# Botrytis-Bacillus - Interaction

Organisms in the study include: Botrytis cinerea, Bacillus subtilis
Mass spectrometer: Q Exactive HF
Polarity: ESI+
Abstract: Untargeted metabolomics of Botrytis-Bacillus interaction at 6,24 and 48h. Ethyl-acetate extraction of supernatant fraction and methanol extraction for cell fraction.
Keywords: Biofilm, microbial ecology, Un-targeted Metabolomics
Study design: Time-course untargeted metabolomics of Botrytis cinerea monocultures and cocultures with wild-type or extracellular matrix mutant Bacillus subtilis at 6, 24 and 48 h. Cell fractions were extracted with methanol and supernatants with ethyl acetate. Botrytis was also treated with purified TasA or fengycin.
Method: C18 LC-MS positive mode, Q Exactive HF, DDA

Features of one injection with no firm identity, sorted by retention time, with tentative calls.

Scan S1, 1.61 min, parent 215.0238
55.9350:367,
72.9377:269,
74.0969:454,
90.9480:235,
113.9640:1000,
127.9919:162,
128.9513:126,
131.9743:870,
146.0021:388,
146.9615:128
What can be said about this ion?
Likely inorganic or metal-containing ion. (p = 0.80)

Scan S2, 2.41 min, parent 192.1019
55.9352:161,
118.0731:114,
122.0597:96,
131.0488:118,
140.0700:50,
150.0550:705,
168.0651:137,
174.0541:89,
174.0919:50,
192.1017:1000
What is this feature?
Composition C11H14NO2+; not identified further. This scan alone may not settle the call. (p = 0.97).
Annotated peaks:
192.1017 C11H14NO2+ precursor
174.0919 C11H12NO+ (loss of H2O)
150.0550 C8H8NO2+ (loss of C3H6)
140.0700 C7H10NO2+ (loss of C4H4)
131.0488 C9H7O+ (loss of C2H7NO)
122.0597 C7H8NO+ (loss of C4H6O)

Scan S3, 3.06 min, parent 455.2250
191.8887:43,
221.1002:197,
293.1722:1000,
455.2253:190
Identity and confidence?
Best ion formula, uncertain: C21H36NaO9+. (p = 0.76).
Annotated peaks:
455.2253 C21H36NaO9+ precursor
293.1722 C15H26NaO4+ (loss of C6H10O5)

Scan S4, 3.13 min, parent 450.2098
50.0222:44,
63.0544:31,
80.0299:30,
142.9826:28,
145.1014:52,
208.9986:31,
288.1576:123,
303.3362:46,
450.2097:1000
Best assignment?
Mass differences fit C6H10O5 to 288.1576. By mass alone: 145.1014 C11H13+.

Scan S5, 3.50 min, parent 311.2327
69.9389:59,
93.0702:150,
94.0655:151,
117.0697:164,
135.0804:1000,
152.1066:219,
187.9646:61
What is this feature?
Ion C17H31N2O3+, likely [M+H]+ of C17H30N2O3; structure open. (p = 0.70).
Annotated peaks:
152.1066 C9H14NO+ (loss of C8H17NO2)
135.0804 C9H11O+ (loss of C8H20N2O2)
117.0697 C9H9+ (loss of C8H22N2O3)
94.0655 C6H8N+
93.0702 C7H9+

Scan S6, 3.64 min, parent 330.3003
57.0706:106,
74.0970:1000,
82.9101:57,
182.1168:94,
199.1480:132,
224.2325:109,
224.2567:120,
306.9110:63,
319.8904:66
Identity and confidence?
Formula candidates: C19H40NO3+ 0.24. By mass alone: 74.0970 C4H12N+.

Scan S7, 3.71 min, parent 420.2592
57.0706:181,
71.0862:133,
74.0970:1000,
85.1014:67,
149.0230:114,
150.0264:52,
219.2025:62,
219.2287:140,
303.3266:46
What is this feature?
Best ion formula, uncertain: C20H38NO8+. The call may need more than this one scan. (p = 0.69).
Annotated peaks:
149.0230 C8H5O3+
85.1014 C6H13+
71.0862 C5H11+
57.0706 C4H9+

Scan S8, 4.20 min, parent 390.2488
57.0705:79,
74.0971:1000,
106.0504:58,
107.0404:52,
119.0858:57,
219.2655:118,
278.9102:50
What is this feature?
Best ion formula, uncertain: C19H36NO7+. (p = 0.83).
Annotated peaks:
119.0858 C9H11+
106.0504 C3H8NO3+
74.0971 C4H12N+
57.0705 C4H9+

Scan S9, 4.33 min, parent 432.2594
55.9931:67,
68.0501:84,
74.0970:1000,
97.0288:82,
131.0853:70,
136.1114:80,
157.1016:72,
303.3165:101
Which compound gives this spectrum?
Formula candidates: C21H38NO8+ 0.80. Assuming C21H38NO8+: fragment formulas: 157.1016 C12H13+, 131.0853 C10H11+, 97.0288 C5H5O2+.

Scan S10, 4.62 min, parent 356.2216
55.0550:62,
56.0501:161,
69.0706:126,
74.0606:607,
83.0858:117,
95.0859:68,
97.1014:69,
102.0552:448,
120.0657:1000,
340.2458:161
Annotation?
Best ion formula, uncertain: C22H30NO3+. (p = 0.57).
Annotated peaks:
120.0657 C4H10NO3+
102.0552 C4H8NO2+
97.1014 C7H13+
95.0859 C7H11+
83.0858 C6H11+
74.0606 C3H8NO+
69.0706 C5H9+
56.0501 C3H6N+
55.0550 C4H7+
